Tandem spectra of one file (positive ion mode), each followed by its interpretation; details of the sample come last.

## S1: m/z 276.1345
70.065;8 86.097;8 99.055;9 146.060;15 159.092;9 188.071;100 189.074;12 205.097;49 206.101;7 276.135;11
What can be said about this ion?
Likely Alanyl-tryptophan, CC(N)C(=O)NC(Cc1c[nH]c2ccccc12)C(=O)O or a close isomer (C14H17N3O3, [M+H]+). Likely class: Carboxylic acids and derivatives. (p = 0.73). It comes off at 1.7 min.
Peak formulas, by exact mass: 70.065 C4H8N+ | 86.097 C5H12N+ (loss of C9H6N2O3) | 99.055 C4H7N2O+ (loss of C10H11NO2) | 146.060 C9H8NO+ (loss of C5H10N2O2) | 159.092 C10H11N2+ (loss of C4H7NO3) | 188.071 C11H10NO2+ (loss of C3H8N2O) | 205.097 C11H13N2O2+ (loss of C3H5NO) | 276.135 C14H18N3O3+ precursor
Ranked candidates for C14H17N3O3 [M+H]+: 0.73 Alanyl-tryptophan, CC(N)C(=O)NC(Cc1c[nH]c2ccccc12)C(=O)O | 0.27 none of these

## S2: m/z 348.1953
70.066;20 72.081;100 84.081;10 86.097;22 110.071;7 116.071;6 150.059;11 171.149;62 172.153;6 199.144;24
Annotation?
Tentatively Val-Val-Met, CSCCC(NC(=O)C(NC(=O)C(N)C(C)C)C(C)C)C(=O)O or a related isomer (C15H29N3O4S, [M+H]+). (p = 0.55). It comes off at 1.7 min.
Peak formulas, by exact mass: 70.066 C4H8N+ | 72.081 C4H10N+ | 84.081 C5H10N+ | 86.097 C5H12N+ | 110.071 C5H8N3+ | 116.071 C5H10NO2+ | 150.059 C5H12NO2S+ (loss of C10H18N2O2) | 171.149 C9H19N2O+ (loss of C6H11NO3S) | 199.144 C10H19N2O2+ (loss of C5H11NO2S)
Ranked candidates for C15H29N3O4S [M+H]+: 0.55 Val-Val-Met, CSCCC(NC(=O)C(NC(=O)C(N)C(C)C)C(C)C)C(=O)O | 0.45 none of these

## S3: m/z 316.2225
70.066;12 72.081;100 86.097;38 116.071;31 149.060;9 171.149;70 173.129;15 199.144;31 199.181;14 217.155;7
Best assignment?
Likely CC(C)C(N)C(=O)NC(C(=O)NC(C(=O)O)C(C)C)C(C)C or a close isomer (C15H29N3O4, [M+H]+). Likely class: Polypeptides. (p = 0.71). It comes off at 1.7 min.
Peak formulas, by exact mass: 70.066 C4H8N+ | 72.081 C4H10N+ | 86.097 C5H12N+ | 116.071 C5H10NO2+ | 149.060 C9H9O2+ (loss of C6H21N3O2) | 171.149 C9H19N2O+ (loss of C6H11NO3) | 173.129 C8H17N2O2+ (loss of C7H13NO2) | 199.144 C10H19N2O2+ (loss of C5H11NO2) | 199.181 C11H23N2O+ (loss of C4H7NO3) | 217.155 C10H21N2O3+ (loss of C5H9NO)
Ranked candidates for C15H29N3O4 [M+H]+: 0.71 CC(C)C(N)C(=O)NC(C(=O)NC(C(=O)O)C(C)C)C(C)C | 0.29 none of these

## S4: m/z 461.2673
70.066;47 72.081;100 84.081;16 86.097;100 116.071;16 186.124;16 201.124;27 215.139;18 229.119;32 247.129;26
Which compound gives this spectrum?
Fragments with one fitting formula: 116.071 C5H10NO2+, 86.097 C5H12N+, 84.081 C5H10N+, 72.081 C4H10N+, 70.066 C4H8N+. It comes off at 1.7 min.

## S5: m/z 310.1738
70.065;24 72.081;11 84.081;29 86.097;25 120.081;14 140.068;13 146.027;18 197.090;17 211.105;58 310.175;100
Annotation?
C13H25N3NaO4+; most likely C13H25N3O4 as [M+Na]+. No structure assigned. (p = 0.87). It comes off at 1.7 min.
Peak formulas, by exact mass: 70.065 C4H8N+ | 72.081 C4H10N+ | 84.081 C5H10N+ | 86.097 C5H12N+ | 140.068 C5H11NNaO2+ (loss of C8H14N2O2) | 197.090 C7H14N2NaO3+ (loss of C6H11NO) | 211.105 C8H16N2NaO3+ (loss of C5H9NO) | 310.175 C13H25N3NaO4+ precursor
Ranked candidates for C13H25N3O4 [M+Na]+: 0.12 Gly-Ile-Val, CCC(C)C(NC(=O)CN)C(=O)NC(C(=O)O)C(C)C | 0.04 Gly-Leu-Val, CC(C)CC(NC(=O)CN)C(=O)NC(C(=O)O)C(C)C | 0.03 Ile-Gly-Val, CCC(C)C(N)C(=O)NCC(=O)NC(C(=O)O)C(C)C | 0.81 none of these

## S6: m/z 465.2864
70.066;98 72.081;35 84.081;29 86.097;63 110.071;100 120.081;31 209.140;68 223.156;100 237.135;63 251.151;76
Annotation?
Fragments with one fitting formula: 86.097 C5H12N+, 84.081 C5H10N+, 72.081 C4H10N+, 70.066 C4H8N+. Tentative formulas, best first: C27H37N4O3+ 0.15. It comes off at 1.7 min.

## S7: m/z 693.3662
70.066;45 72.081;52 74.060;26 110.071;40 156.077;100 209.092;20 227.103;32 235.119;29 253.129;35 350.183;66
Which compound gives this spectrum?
Fragments with one fitting formula: 74.060 C3H8NO+, 72.081 C4H10N+, 70.066 C4H8N+. It comes off at 1.7 min.

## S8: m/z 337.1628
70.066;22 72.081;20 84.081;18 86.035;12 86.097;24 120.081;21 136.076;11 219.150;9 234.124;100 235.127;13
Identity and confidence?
Reads as metal adduct ion. (p = 0.54). It comes off at 1.7 min.

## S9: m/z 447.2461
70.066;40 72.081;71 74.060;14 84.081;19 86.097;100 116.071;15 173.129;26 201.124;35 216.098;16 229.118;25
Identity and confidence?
C19H35N4O8+; most likely C19H34N4O8 as [M+H]+. No structure assigned. (p = 0.81). It comes off at 1.7 min.
Peak formulas, by exact mass: 70.066 C4H8N+ | 72.081 C4H10N+ | 74.060 C3H8NO+ | 84.081 C5H10N+ | 86.097 C5H12N+ | 116.071 C5H10NO2+ | 173.129 C8H17N2O2+ | 201.124 C9H17N2O3+ | 216.098 C8H14N3O4+ | 229.118 C10H17N2O4+

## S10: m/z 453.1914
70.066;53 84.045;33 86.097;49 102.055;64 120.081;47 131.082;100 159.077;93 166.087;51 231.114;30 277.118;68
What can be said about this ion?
Fragments with one fitting formula: 102.055 C4H8NO2+, 86.097 C5H12N+, 84.045 C4H6NO+, 70.066 C4H8N+. It comes off at 1.7 min.

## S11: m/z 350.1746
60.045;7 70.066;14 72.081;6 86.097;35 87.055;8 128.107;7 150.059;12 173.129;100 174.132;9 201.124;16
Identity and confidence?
C14H28N3O5S+; most likely C14H27N3O5S as [M+H]+. No structure assigned. Likely class: Carboxylic acids and derivatives. (p = 0.99). It comes off at 1.7 min.
Peak formulas, by exact mass: 60.045 C2H6NO+ | 70.066 C4H8N+ | 72.081 C4H10N+ | 86.097 C5H12N+ | 87.055 C3H7N2O+ | 128.107 C7H14NO+ | 150.059 C5H12NO2S+ | 173.129 C8H17N2O2+ (loss of C6H11NO3S) | 201.124 C9H17N2O3+ (loss of C5H11NO2S)
Ranked candidates for C14H27N3O5S [M+H]+: 0.30 Ser-Ile-Met, CCC(C)C(NC(=O)C(N)CO)C(=O)NC(CCSC)C(=O)O | 0.16 Ser-Leu-Met, CSCCC(NC(=O)C(CC(C)C)NC(=O)C(N)CO)C(=O)O | 0.54 none of these

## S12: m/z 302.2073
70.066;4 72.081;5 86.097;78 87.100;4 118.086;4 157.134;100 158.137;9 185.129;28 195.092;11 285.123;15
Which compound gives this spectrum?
Tentatively Ala-Ile-Val, CCC(C)C(NC(=O)C(C)N)C(=O)NC(C(=O)O)C(C)C or a related isomer (C14H27N3O4, [M+H]+). (p = 0.57). It comes off at 1.7 min.
Peak formulas, by exact mass: 72.081 C4H10N+ | 86.097 C5H12N+ | 118.086 C5H12NO2+ (loss of C9H16N2O2) | 157.134 C8H17N2O+ (loss of C6H11NO3) | 185.129 C9H17N2O2+ (loss of C5H11NO2)
Ranked candidates for C14H27N3O4 [M+H]+: 0.57 Ala-Ile-Val, CCC(C)C(NC(=O)C(C)N)C(=O)NC(C(=O)O)C(C)C | 0.06 Ala-Leu-Val, CC(C)CC(NC(=O)C(C)N)C(=O)NC(C(=O)O)C(C)C | 0.37 none of these

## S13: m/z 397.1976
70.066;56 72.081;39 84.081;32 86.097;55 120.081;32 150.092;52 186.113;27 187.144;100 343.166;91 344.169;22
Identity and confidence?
C19H29N2O7+; most likely C19H28N2O7 as [M+H]+. No structure assigned. This scan alone may not settle the call. (p = 0.84). It comes off at 1.7 min.
Peak formulas, by exact mass: 70.066 C4H8N+ | 72.081 C4H10N+ | 84.081 C5H10N+ | 86.097 C5H12N+ | 150.092 C9H12NO+ | 186.113 C9H16NO3+ | 187.144 C9H19N2O2+ | 343.166 C19H23N2O4+ (loss of 3 H2O)

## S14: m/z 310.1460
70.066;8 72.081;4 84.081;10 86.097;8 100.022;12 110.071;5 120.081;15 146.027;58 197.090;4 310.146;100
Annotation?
Fragments with one fitting formula: 86.097 C5H12N+, 84.081 C5H10N+, 72.081 C4H10N+, 70.066 C4H8N+. Tentative formulas, best first: C16H24NO3S+ 0.44. It comes off at 1.8 min.

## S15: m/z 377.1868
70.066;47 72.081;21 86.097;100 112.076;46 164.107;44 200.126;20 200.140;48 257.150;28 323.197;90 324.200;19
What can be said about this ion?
Tentatively Asn-Met-Ile, CCC(C)C(NC(=O)C(CCSC)NC(=O)C(N)CC(N)=O)C(=O)O or a related isomer (C15H28N4O5S, [M+H]+). (p = 0.50). It comes off at 1.8 min.
Peak formulas, by exact mass: 70.066 C4H8N+ | 72.081 C4H10N+ | 86.097 C5H12N+ | 112.076 C6H10NO+ | 164.107 C10H14NO+ | 200.140 C9H18N3O2+ (loss of C6H11NO3S) | 257.150 C12H21N2O4+ (loss of C3H8N2OS)

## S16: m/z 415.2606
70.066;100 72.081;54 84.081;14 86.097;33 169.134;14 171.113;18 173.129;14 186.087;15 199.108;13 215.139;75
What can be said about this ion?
Fragments with one fitting formula: 86.097 C5H12N+, 84.081 C5H10N+, 72.081 C4H10N+, 70.066 C4H8N+. Tentative formulas, best first: C24H35N2O4+ 0.09. It comes off at 1.8 min.

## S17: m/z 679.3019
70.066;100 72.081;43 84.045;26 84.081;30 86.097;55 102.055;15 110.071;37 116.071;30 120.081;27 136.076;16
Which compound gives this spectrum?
C27H44N8NaO11+; most likely C27H44N8O11 as [M+Na]+. No structure assigned. Likely class: Polypeptides. Another ion of the same compound would help confirm this. (p = 0.84). It comes off at 1.8 min.
Peak formulas, by exact mass: 70.066 C4H8N+ | 72.081 C4H10N+ | 84.045 C4H6NO+ | 84.081 C5H10N+ | 86.097 C5H12N+ | 102.055 C4H8NO2+ | 110.071 C5H8N3+ | 116.071 C5H10NO2+ | 136.076 C8H10NO+

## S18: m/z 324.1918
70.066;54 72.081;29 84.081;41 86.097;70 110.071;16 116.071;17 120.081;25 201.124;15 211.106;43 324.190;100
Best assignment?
C14H27N3NaO4+; most likely C14H27N3O4 as [M+Na]+. No structure assigned. (p = 0.78). It comes off at 1.8 min.
Peak formulas, by exact mass: 70.066 C4H8N+ | 72.081 C4H10N+ | 84.081 C5H10N+ | 86.097 C5H12N+ | 110.071 C5H8N3+ | 116.071 C5H10NO2+ | 201.124 C9H17N2O3+ (loss of C5H10NNaO) | 211.106 C8H16N2NaO3+ (loss of C6H11NO) | 324.190 C14H27N3NaO4+ precursor

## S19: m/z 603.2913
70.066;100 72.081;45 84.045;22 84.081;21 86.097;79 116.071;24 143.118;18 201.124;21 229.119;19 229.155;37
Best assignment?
Fragments with one fitting formula: 116.071 C5H10NO2+, 86.097 C5H12N+, 84.081 C5H10N+, 84.045 C4H6NO+, 72.081 C4H10N+, 70.066 C4H8N+. It comes off at 1.8 min.

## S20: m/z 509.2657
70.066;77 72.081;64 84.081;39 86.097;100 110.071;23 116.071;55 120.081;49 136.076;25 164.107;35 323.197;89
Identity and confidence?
Fragments with one fitting formula: 116.071 C5H10NO2+, 86.097 C5H12N+, 84.081 C5H10N+, 72.081 C4H10N+, 70.066 C4H8N+. Tentative formulas, best first: C29H37N2O6+ 0.11. It comes off at 1.8 min.

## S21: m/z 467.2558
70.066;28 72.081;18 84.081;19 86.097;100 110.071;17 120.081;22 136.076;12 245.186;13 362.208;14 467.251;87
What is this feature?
Fragments with one fitting formula: 86.097 C5H12N+, 84.081 C5H10N+, 72.081 C4H10N+, 70.066 C4H8N+. It comes off at 1.8 min.

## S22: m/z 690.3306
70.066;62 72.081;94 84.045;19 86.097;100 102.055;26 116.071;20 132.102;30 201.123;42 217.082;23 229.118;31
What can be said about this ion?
C28H48N7O13+; most likely C28H47N7O13 as [M+H]+. No structure assigned. (p = 0.88). It comes off at 1.8 min.
Peak formulas, by exact mass: 70.066 C4H8N+ | 72.081 C4H10N+ | 84.045 C4H6NO+ | 86.097 C5H12N+ | 102.055 C4H8NO2+ | 116.071 C5H10NO2+ | 132.102 C6H14NO2+ | 201.123 C9H17N2O3+

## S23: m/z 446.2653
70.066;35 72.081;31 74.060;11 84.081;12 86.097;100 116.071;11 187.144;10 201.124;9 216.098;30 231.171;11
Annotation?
Fragments with one fitting formula: 116.071 C5H10NO2+, 86.097 C5H12N+, 84.081 C5H10N+, 74.060 C3H8NO+, 72.081 C4H10N+, 70.066 C4H8N+. Tentative formulas, best first: C24H36N3O5+ 0.17. It comes off at 1.8 min.

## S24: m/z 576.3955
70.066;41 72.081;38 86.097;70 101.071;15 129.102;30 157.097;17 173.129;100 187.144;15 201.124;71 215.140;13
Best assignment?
Fragments with one fitting formula: 101.071 C4H9N2O+, 86.097 C5H12N+, 72.081 C4H10N+, 70.066 C4H8N+. It comes off at 1.8 min.

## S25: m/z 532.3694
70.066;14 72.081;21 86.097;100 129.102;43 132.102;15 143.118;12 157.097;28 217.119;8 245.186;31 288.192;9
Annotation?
Fragments with one fitting formula: 86.097 C5H12N+, 72.081 C4H10N+, 70.066 C4H8N+. It comes off at 1.8 min.

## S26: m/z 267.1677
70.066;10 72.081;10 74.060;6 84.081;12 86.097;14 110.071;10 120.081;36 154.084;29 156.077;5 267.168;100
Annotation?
Tentatively Leucylleucine, CC(C)CC(N)C(=O)NC(CC(C)C)C(=O)O or a related isomer (C12H24N2O3, [M+Na]+). Likely class: Carboxylic acids and derivatives. (p = 0.58). It comes off at 1.8 min.
Peak formulas, by exact mass: 70.066 C4H8N+ (loss of C8H16NNaO3) | 72.081 C4H10N+ (loss of C8H14NNaO3) | 74.060 C3H8NO+ (loss of C9H16NNaO2) | 84.081 C5H10N+ (loss of C7H14NNaO3) | 86.097 C5H12N+ (loss of C7H12NNaO3) | 154.084 C6H13NNaO2+ (loss of C6H11NO) | 267.168 C12H24N2NaO3+ precursor
Ranked candidates for C12H24N2O3 [M+Na]+: 0.06 Isoleucylisoleucine, CCC(C)C(N)C(=O)NC(C(=O)O)C(C)CC | 0.04 H-Ile-Leu-OH, CCC(C)C(N)C(=O)NC(CC(C)C)C(=O)O | 0.04 Leucylleucine, CC(C)CC(N)C(=O)NC(CC(C)C)C(=O)O | 0.86 none of these

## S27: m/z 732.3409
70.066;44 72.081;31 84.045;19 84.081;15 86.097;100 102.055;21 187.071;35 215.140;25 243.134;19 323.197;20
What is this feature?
Fragments with one fitting formula: 102.055 C4H8NO2+, 86.097 C5H12N+, 84.081 C5H10N+, 84.045 C4H6NO+, 72.081 C4H10N+, 70.066 C4H8N+. It comes off at 1.8 min.

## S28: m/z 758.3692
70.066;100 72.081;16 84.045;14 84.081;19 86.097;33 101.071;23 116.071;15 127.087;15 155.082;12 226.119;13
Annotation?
Fragments with one fitting formula: 116.071 C5H10NO2+, 101.071 C4H9N2O+, 86.097 C5H12N+, 84.081 C5H10N+, 84.045 C4H6NO+, 72.081 C4H10N+, 70.066 C4H8N+. It comes off at 1.8 min.

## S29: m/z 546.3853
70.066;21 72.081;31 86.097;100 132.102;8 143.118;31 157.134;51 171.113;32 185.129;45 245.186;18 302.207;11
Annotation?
Fragments with one fitting formula: 86.097 C5H12N+, 72.081 C4H10N+, 70.066 C4H8N+. It comes off at 1.9 min.

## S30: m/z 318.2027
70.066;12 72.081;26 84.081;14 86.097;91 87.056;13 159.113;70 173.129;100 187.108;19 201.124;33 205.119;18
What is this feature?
Tentatively Ser-Val-Leu, CC(C)CC(NC(=O)C(NC(=O)C(N)CO)C(C)C)C(=O)O or a related isomer (C14H27N3O5, [M+H]+). Likely class: Carboxylic acids and derivatives. (p = 0.51). It comes off at 1.9 min.
Peak formulas, by exact mass: 70.066 C4H8N+ | 72.081 C4H10N+ | 84.081 C5H10N+ | 86.097 C5H12N+ | 87.056 C3H7N2O+ | 159.113 C7H15N2O2+ (loss of C7H13NO3) | 173.129 C8H17N2O2+ (loss of C6H11NO3) | 187.108 C8H15N2O3+ (loss of C6H13NO2) | 201.124 C9H17N2O3+ (loss of C5H11NO2) | 205.119 C8H17N2O4+ (loss of C6H11NO)
Ranked candidates for C14H27N3O5 [M+H]+: 0.20 Ser-Val-Ile, CCC(C)C(NC(=O)C(NC(=O)C(N)CO)C(C)C)C(=O)O | 0.15 Ser-Val-Leu, CC(C)CC(NC(=O)C(NC(=O)C(N)CO)C(C)C)C(=O)O | 0.07 Ser-Leu-Val, CC(C)CC(NC(=O)C(N)CO)C(=O)NC(C(=O)O)C(C)C | 0.58 none of these

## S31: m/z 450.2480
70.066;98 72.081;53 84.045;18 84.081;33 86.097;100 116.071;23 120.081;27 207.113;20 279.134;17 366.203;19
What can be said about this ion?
Tentative composition C20H32N7O5+. The call may need more than this one scan. (p = 0.57). It comes off at 1.9 min.
Peak formulas, by exact mass: 70.066 C4H8N+ | 72.081 C4H10N+ | 84.045 C4H6NO+ | 84.081 C5H10N+ | 86.097 C5H12N+ | 116.071 C5H10NO2+ | 207.113 C11H15N2O2+ | 279.134 C14H19N2O4+ (loss of C6H13N5O)
Ranked candidates for C20H31N7O5 [M+H]+: 0.39 Arg-Gln-Phe, NC(=O)CCC(NC(=O)C(N)CCCN=C(N)N)C(=O)NC(Cc1ccccc1)C(=O)O | 0.61 none of these

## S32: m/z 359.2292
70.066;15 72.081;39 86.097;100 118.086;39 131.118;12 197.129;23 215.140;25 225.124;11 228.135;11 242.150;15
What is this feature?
Tentatively Ile-Gln-Val, CCC(C)C(N)C(=O)NC(CCC(N)=O)C(=O)NC(C(=O)O)C(C)C or a related isomer (C16H30N4O5, [M+H]+). Likely class: Carboxylic acids and derivatives. (p = 0.52). It comes off at 1.9 min.
Peak formulas, by exact mass: 70.066 C4H8N+ | 72.081 C4H10N+ | 86.097 C5H12N+ | 118.086 C5H12NO2+ | 131.118 C6H15N2O+ | 197.129 C10H17N2O2+ (loss of C6H14N2O3) | 215.140 C10H19N2O3+ (loss of C6H12N2O2) | 225.124 C11H17N2O3+ (loss of C5H14N2O2) | 228.135 C10H18N3O3+ (loss of C6H13NO2) | 242.150 C11H20N3O3+ (loss of C5H11NO2)
Ranked candidates for C16H30N4O5 [M+H]+: 0.38 Ile-Gln-Val, CCC(C)C(N)C(=O)NC(CCC(N)=O)C(=O)NC(C(=O)O)C(C)C | 0.11 Leu-Gln-Val, CC(C)CC(N)C(=O)NC(CCC(N)=O)C(=O)NC(C(=O)O)C(C)C | 0.51 none of these

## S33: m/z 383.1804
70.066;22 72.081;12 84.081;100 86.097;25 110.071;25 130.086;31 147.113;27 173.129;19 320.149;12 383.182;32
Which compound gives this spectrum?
Tentative composition C18H27N2O7+. (p = 0.50). It comes off at 1.9 min.
Peak formulas, by exact mass: 70.066 C4H8N+ | 72.081 C4H10N+ | 84.081 C5H10N+ | 86.097 C5H12N+ | 130.086 C6H12NO2+ | 147.113 C6H15N2O2+ | 173.129 C8H17N2O2+ | 320.149 C17H22NO5+ (loss of CH5NO2) | 383.182 C18H27N2O7+ precursor

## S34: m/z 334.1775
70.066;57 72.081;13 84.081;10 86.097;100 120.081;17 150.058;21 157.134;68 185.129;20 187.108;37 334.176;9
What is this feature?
Tentative composition C17H24N3O4+. (p = 0.66). It comes off at 1.9 min.
Peak formulas, by exact mass: 70.066 C4H8N+ | 72.081 C4H10N+ | 84.081 C5H10N+ | 86.097 C5H12N+ | 157.134 C8H17N2O+ (loss of C9H7NO3) | 185.129 C9H17N2O2+ (loss of C8H7NO2) | 187.108 C8H15N2O3+ (loss of C9H9NO) | 334.176 C17H24N3O4+ precursor

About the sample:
Organism: Mus musculus
Instrument: Q Exactive
Material: feces
Method: C18 UHPLC, Q Exactive, positive mode
Strain: C57BL/6N
Title: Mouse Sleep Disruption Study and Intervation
